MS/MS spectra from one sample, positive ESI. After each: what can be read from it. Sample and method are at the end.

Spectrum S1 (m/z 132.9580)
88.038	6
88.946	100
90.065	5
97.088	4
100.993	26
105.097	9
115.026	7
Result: Likely inorganic or metal-containing ion. A better scan would help confirm this. (p = 0.67). Elutes at 7.8 min.

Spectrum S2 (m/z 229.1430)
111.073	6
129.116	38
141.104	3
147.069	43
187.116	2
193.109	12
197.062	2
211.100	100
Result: The ion is C12H21O4+. A better scan would help confirm this. Much of the strong signal is not assigned to this ion. Elutes at 7.8 min.

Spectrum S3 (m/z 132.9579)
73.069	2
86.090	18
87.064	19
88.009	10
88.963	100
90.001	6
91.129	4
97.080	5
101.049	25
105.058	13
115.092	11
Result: Likely inorganic or metal-containing ion. A better scan would help confirm this. (p = 0.67). Elutes at 7.8 min.

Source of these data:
Source: Homo sapiens
Mass spectrometer: LTQ Orbitrap Velos (Thermo Scientific)
Preparation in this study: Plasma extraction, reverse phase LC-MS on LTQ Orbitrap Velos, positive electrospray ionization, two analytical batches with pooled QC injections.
This injection: material: maternal plasma
Title: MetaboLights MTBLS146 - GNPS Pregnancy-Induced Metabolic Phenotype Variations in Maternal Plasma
